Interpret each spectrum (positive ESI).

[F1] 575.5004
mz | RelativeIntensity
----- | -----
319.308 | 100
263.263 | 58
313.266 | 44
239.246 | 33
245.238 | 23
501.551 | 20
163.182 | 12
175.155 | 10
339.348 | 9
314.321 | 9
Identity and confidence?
The ion is C37H67O4+. This scan alone may not settle the call. tR 1647 s.

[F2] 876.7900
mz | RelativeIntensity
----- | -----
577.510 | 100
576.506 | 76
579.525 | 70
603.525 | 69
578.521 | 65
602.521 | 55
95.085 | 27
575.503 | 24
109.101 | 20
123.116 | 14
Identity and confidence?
Tentative composition C55H104NO6+. What was isolated is the M+2 isotope of that ion. tR 1663 s.

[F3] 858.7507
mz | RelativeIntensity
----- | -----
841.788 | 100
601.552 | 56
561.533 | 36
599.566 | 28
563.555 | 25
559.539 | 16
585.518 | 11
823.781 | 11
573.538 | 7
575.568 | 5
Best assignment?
The ion is C54H100NO6+. This scan alone may not settle the call. tR 1632 s.

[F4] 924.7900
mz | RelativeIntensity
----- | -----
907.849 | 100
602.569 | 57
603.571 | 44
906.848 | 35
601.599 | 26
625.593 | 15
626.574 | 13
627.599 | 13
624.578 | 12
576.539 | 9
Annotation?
The ion is C59H104NO6+. What was isolated is the M+2 isotope of that ion. tR 1636 s.

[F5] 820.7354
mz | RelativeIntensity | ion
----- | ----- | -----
523.494 | 100 | 
547.507 | 66 | C36H67O3+
575.530 | 49 | 
803.721 | 8 | 
549.495 | 8 | 
521.520 | 8 | 
577.539 | 6 | 
551.517 | 4 | 
785.767 | 2 | 
603.578 | 2 | 
What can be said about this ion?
The ion is C51H98NO6+. Class: Glycerolipids. This scan alone may not settle the call. Estimated probability 0.98. tR 1641 s.

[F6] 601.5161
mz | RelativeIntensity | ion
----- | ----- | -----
601.518 | 100 | precursor
95.085 | 38 | C7H11+
109.101 | 27 | C8H13+
121.101 | 22 | C9H13+
135.117 | 21 | C10H15+
263.237 | 18 | C18H31O+
123.117 | 17 | C9H15+
265.252 | 16 | C18H33O+
149.132 | 13 | C11H17+
97.101 | 12 | C7H13+
What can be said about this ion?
Ion C39H69O4+, likely [M+H-H2O]+ of C39H70O5; structure open. Estimated probability 0.85. tR 1665 s.

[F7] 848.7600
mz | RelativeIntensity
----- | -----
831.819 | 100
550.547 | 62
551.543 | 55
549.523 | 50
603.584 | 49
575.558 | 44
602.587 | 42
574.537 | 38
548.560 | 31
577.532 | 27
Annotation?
Tentative composition C53H100NO6+. What was isolated is the M+2 isotope of that ion. tR 1635 s.

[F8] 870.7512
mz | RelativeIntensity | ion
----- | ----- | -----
853.750 | 100 | C55H99NO5+•
575.556 | 48 | C42H71+
597.516 | 30 | 
573.546 | 16 | C35H73O5+
549.516 | 10 | 
835.768 | 9 | 
577.562 | 9 | 
599.537 | 4 | C40H71O3+
571.516 | 4 | 
601.562 | 3 | 
Best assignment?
Tentative composition C55H100NO6+. Estimated probability 0.85. tR 1624 s.

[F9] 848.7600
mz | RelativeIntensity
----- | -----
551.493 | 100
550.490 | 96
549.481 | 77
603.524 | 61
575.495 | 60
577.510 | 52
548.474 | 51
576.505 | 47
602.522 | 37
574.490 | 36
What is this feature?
The ion is C53H100NO6+. What was isolated is the M+2 isotope of that ion. tR 1635 s.

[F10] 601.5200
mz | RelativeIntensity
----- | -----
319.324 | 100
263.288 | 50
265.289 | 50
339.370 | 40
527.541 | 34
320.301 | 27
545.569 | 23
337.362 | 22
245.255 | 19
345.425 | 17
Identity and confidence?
Tentative composition C39H69O4+. This scan alone may not settle the call. tR 1647 s.

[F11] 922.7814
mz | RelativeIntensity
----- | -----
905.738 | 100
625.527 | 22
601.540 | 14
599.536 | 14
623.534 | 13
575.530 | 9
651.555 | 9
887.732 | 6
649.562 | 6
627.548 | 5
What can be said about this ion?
Tentative composition C59H104NO6+. tR 1627 s.

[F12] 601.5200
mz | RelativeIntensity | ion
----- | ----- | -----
601.517 | 100 | precursor
95.085 | 41 | C7H11+
109.101 | 27 | C8H13+
121.101 | 23 | C9H13+
135.117 | 20 | C10H15+
123.117 | 16 | C9H15+
263.237 | 16 | C18H31O+
265.252 | 13 | C18H33O+
97.101 | 13 | C7H13+
149.132 | 12 | C11H17+
What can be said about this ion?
Ion C39H69O4+, likely [M+H-H2O]+ of C39H70O5; structure open. Estimated probability 0.85. tR 1647 s.

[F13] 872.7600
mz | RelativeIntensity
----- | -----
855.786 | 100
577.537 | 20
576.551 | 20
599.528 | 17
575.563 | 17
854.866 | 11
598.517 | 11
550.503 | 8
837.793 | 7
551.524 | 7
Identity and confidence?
Tentative composition C55H100NO6+. What was isolated is the M+2 isotope of that ion. tR 1625 s.

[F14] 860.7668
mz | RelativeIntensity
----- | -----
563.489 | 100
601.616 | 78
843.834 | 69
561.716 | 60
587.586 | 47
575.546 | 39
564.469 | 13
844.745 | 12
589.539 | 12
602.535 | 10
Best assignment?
Tentative composition C54H102NO6+. tR 1650 s.

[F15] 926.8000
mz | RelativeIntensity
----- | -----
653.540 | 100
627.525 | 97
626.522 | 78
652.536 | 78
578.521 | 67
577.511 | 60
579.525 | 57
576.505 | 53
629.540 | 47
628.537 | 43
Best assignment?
The ion is C59H106NO6+. What was isolated is the M+2 isotope of that ion. tR 1655 s.

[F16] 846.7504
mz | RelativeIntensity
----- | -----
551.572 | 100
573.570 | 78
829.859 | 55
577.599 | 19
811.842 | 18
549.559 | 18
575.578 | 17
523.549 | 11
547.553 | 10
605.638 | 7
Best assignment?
The ion is C53H100NO6+. This scan alone may not settle the call. tR 1651 s.

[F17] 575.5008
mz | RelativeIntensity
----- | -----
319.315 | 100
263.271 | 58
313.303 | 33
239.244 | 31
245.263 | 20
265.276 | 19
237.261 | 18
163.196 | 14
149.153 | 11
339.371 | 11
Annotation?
The ion is C37H67O4+. This scan alone may not settle the call. tR 1638 s.

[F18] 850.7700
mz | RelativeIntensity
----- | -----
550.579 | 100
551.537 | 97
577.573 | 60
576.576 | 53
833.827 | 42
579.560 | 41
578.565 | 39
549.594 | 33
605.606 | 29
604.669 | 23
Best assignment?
Tentative composition C53H102NO6+. What was isolated is the M+2 isotope of that ion. tR 1662 s.

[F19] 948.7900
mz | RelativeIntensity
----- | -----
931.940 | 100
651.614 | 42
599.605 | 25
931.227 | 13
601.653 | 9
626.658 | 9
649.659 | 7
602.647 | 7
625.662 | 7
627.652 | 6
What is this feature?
Tentative composition C61H104NO6+. What was isolated is the M+2 isotope of that ion. tR 1627 s.

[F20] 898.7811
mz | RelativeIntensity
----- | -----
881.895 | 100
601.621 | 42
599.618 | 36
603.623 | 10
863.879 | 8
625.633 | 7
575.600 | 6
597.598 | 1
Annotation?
The ion is C57H104NO6+. This scan alone may not settle the call. Much of the strong signal is not assigned to this ion. tR 1647 s.

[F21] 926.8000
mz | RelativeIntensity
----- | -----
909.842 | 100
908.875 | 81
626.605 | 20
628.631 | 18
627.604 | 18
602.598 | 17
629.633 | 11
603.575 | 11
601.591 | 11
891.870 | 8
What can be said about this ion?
Tentative composition C59H106NO6+. What was isolated is the M+2 isotope of that ion. tR 1648 s.

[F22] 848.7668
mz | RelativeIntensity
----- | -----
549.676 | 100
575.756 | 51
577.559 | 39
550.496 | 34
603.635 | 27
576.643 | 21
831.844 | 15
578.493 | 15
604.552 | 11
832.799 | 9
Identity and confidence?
The ion is C53H102NO6+. This scan alone may not settle the call. tR 1660 s.

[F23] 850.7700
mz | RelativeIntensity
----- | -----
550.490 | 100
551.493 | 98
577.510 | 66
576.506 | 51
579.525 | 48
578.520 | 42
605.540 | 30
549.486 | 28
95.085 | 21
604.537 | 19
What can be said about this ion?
Tentative composition C53H102NO6+. What was isolated is the M+2 isotope of that ion. tR 1661 s.

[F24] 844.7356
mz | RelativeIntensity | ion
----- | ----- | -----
523.495 | 100 | 
827.774 | 75 | 
577.579 | 47 | 
571.516 | 25 | 
575.561 | 15 | 
599.539 | 12 | C40H71O3+
551.535 | 7 | 
287.224 | 6 | 
809.752 | 6 | 
545.469 | 5 | 
Best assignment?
Tentative composition C53H98NO6+. Estimated probability 0.79. tR 1629 s.

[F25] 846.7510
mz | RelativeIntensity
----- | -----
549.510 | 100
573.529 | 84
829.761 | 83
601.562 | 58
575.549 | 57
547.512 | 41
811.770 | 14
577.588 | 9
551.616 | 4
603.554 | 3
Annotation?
Tentative composition C53H100NO6+. tR 1641 s.

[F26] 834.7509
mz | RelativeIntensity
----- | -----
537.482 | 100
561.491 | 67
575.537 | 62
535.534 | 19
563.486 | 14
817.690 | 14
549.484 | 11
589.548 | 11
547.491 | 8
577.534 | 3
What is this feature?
The ion is C52H100NO6+. tR 1651 s.

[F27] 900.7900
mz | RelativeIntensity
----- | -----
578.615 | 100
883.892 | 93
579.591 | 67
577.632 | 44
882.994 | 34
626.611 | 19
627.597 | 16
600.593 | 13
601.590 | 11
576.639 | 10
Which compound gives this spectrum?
Tentative composition C57H104NO6+. What was isolated is the M+2 isotope of that ion. tR 1657 s.

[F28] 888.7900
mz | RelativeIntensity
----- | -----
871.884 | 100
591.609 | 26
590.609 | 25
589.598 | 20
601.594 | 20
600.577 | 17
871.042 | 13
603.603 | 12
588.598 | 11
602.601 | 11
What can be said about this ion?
Tentative composition C56H104NO6+. What was isolated is the M+2 isotope of that ion. tR 1656 s.

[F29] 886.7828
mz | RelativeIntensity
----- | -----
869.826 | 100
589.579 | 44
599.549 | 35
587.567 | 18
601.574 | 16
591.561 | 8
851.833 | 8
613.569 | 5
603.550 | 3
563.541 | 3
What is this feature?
Tentative composition C56H104NO6+. tR 1660 s.

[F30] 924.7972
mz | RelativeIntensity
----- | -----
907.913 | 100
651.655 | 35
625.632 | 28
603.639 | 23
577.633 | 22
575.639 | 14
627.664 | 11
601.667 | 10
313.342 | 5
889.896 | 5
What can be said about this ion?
The ion is C59H106NO6+. This scan alone may not settle the call. tR 1655 s.

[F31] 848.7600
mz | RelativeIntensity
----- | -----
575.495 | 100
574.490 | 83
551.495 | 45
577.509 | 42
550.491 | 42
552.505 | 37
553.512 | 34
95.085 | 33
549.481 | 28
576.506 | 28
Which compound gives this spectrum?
The ion is C53H100NO6+. What was isolated is the M+2 isotope of that ion. tR 1645 s.

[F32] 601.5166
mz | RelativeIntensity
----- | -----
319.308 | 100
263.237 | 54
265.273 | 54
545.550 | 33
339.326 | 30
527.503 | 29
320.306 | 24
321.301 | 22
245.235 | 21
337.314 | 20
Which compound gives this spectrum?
Tentative composition C39H69O4+. tR 1638 s.

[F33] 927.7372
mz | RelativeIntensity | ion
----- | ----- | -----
927.741 | 100 | precursor
647.500 | 18 | 
671.501 | 11 | C43H68NaO4+
623.502 | 9 | 
625.518 | 8 | C41H69O4+
645.485 | 8 | 
648.505 | 7 | 
649.517 | 6 | 
597.485 | 6 | 
575.503 | 6 | C37H67O4+
Best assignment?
Tentative composition C59H100NaO6+. tR 1629 s.

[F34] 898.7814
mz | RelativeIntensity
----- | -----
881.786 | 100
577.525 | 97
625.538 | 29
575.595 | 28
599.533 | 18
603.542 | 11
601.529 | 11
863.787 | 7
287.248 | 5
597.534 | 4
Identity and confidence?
The ion is C57H104NO6+. tR 1655 s.

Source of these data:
Species: Homo sapiens
Instrument: LTQ Velos ETD
Preparation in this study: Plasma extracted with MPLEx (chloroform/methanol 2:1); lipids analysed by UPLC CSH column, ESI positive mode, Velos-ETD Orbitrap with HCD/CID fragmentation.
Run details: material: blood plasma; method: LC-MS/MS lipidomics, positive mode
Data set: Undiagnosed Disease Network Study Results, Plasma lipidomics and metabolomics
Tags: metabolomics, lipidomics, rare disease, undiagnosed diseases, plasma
